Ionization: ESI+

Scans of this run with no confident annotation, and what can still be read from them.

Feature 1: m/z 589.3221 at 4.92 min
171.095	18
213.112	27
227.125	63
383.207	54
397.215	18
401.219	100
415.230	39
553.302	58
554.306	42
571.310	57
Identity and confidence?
The ion is C29H49O12+. A better scan would help confirm this.

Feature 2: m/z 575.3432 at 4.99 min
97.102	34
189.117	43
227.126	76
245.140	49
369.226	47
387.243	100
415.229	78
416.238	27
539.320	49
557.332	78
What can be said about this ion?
The ion is C29H51O11+. A better scan would help confirm this.

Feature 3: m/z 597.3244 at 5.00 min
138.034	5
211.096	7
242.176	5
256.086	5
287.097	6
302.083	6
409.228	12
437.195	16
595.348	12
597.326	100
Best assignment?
The ion is C29H50NaO11+. A better scan would help confirm this.

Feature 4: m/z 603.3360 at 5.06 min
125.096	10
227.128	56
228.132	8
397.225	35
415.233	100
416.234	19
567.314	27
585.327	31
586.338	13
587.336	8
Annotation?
Best ion formula, uncertain: C30H51O12+. Another ion of the same compound would help confirm this. Estimated probability 0.89.
Peaks: m/z 125.096 C8H13O+; m/z 227.128 C12H19O4+; m/z 415.233 C21H35O8+; m/z 567.314 C30H47O10+ (loss of 2 H2O); m/z 585.327 C30H49O11+ (loss of H2O)

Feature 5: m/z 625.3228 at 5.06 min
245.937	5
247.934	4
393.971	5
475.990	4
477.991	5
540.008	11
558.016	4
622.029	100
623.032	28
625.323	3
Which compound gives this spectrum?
Best ion formula, uncertain: C30H50NaO12+. Another ion of the same compound would help confirm this. Much of the strong signal is not assigned to this ion.

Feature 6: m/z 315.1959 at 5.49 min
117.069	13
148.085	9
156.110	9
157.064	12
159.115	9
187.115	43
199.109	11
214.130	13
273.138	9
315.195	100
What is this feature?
The ion is C20H27O3+.

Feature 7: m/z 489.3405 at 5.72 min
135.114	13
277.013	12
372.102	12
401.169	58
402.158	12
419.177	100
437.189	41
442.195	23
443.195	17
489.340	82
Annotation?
Best ion formula, uncertain: C24H50NaO8+. Another ion of the same compound would help confirm this. Much of the strong signal is not assigned to this ion.

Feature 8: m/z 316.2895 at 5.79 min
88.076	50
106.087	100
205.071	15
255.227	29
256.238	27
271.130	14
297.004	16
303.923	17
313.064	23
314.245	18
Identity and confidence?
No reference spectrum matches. No formula scored well. By mass alone: 88.076 C4H10NO+.

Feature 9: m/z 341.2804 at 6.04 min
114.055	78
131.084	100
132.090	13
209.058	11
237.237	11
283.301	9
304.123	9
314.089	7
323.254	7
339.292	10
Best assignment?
Best ion formula, uncertain: C19H37N2O3+.

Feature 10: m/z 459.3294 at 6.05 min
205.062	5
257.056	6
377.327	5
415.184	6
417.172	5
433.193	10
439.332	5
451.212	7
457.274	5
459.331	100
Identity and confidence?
Best ion formula, uncertain: C23H48NaO7+. Another ion of the same compound would help confirm this.

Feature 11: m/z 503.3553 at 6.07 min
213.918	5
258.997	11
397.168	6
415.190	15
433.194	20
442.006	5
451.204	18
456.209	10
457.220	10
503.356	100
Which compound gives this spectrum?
The ion is C25H52NaO8+. Another ion of the same compound would help confirm this.

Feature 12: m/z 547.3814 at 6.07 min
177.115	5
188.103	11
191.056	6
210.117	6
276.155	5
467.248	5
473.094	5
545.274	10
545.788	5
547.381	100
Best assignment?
The ion is C27H56NaO9+. Another ion of the same compound would help confirm this.

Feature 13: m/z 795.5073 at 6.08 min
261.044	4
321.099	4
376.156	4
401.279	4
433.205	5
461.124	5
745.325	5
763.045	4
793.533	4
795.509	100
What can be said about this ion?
The ion is C38H76NaO15+. Another ion of the same compound would help confirm this.

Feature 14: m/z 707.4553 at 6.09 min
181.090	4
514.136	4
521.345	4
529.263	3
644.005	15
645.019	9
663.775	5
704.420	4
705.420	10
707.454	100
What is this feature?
Best ion formula, uncertain: C34H68NaO13+. A better scan would help confirm this.

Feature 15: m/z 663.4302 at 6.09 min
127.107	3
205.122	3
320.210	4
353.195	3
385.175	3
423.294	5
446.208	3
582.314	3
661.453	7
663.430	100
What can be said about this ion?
The ion is C32H64NaO12+. Another ion of the same compound would help confirm this.

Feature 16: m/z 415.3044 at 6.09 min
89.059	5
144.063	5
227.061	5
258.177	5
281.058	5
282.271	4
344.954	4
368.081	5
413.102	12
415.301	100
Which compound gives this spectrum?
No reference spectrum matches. No formula scored well. By mass alone: 89.059 C4H9O2+. Commonly read as 89.059 (polyethylene glycol unit), though other structures fit.

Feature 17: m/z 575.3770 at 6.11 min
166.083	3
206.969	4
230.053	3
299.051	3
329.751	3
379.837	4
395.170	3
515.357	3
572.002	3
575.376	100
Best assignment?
Best ion formula, uncertain: C28H56NaO10+. A better scan would help confirm this.

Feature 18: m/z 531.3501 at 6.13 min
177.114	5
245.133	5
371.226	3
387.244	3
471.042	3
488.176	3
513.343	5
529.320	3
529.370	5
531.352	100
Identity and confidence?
The ion is C26H52NaO9+. Another ion of the same compound would help confirm this.

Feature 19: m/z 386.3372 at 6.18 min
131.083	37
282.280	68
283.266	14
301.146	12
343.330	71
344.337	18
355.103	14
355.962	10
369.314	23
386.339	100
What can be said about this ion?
The ion is C21H44N3O3+. A better scan would help confirm this.

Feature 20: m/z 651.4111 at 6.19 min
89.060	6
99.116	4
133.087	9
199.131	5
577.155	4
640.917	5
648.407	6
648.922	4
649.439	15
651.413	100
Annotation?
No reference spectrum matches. No formula scored well. By mass alone: 99.116 C7H15+, 89.060 C4H9O2+. Commonly read as 89.060 (polyethylene glycol unit), though other structures fit.

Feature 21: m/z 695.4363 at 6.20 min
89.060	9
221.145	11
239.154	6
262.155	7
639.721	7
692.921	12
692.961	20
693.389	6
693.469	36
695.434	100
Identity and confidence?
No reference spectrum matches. No formula scored well. By mass alone: 89.060 C4H9O2+. Commonly read as 89.060 (polyethylene glycol unit), though other structures fit.

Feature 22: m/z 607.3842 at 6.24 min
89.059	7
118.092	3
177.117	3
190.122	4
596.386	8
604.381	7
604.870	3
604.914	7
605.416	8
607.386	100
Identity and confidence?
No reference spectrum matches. No formula scored well. By mass alone: 89.059 C4H9O2+. Commonly read as 89.059 (polyethylene glycol unit), though other structures fit.

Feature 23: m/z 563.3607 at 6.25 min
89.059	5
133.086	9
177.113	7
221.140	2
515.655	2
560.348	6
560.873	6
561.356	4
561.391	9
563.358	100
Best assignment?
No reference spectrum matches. No formula scored well. By mass alone: 133.086 C6H13O3+, 89.059 C4H9O2+. Commonly read as 133.086 (polyethylene glycol unit), 89.059 (polyethylene glycol unit), though other structures fit.

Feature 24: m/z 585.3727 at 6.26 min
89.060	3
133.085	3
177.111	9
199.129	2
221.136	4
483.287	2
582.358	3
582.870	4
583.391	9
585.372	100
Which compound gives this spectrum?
Best ion formula, uncertain: C33H54NaO7+. A better scan would help confirm this.

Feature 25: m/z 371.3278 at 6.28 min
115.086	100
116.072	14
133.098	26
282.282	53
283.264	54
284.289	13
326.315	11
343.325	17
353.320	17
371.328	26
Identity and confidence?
Best ion formula, uncertain: C21H43N2O3+. A better scan would help confirm this. Estimated probability 0.81.
Peaks: m/z 115.086 C5H11N2O+; m/z 133.098 C5H13N2O2+; m/z 283.264 C18H35O2+ (loss of C3H8N2O); m/z 371.328 C21H43N2O3+ (precursor)

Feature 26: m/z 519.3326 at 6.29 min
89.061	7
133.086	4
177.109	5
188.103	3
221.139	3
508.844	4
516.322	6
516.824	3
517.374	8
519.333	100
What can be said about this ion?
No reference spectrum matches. No formula scored well. By mass alone: 133.086 C6H13O3+. Commonly read as 133.086 (polyethylene glycol unit), though other structures fit.

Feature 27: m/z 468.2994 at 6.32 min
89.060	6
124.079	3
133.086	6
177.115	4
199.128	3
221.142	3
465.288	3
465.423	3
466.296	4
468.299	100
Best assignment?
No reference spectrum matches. No formula scored well. By mass alone: 133.086 C6H13O3+, 89.060 C4H9O2+. Commonly read as 133.086 (polyethylene glycol unit), 89.060 (polyethylene glycol unit), though other structures fit.

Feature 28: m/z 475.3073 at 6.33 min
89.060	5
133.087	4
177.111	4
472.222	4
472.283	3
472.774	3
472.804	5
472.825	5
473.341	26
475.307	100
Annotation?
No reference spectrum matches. No formula scored well. By mass alone: 89.060 C4H9O2+. Commonly read as 89.060 (polyethylene glycol unit), though other structures fit.

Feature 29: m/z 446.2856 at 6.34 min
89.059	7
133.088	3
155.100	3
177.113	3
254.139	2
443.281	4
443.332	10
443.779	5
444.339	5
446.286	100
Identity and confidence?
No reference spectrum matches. No formula scored well.

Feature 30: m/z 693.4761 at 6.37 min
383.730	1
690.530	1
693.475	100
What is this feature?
Best ion formula, uncertain: C34H70NaO12+. Another ion of the same compound would help confirm this.

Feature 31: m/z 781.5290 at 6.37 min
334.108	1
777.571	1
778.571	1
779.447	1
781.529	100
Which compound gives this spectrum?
Best ion formula, uncertain: C38H78NaO14+. Another ion of the same compound would help confirm this.

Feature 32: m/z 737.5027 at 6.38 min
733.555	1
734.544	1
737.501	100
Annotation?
Best ion formula, uncertain: C36H74NaO13+. A better scan would help confirm this.

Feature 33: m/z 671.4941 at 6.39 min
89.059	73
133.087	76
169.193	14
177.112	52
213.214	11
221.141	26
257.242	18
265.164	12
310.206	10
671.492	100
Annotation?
C34H71O12+; most likely C34H70O12 as [M+H]+. No structure assigned.

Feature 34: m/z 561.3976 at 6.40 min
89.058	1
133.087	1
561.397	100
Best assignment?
Best ion formula, uncertain: C28H58NaO9+. A better scan would help confirm this.
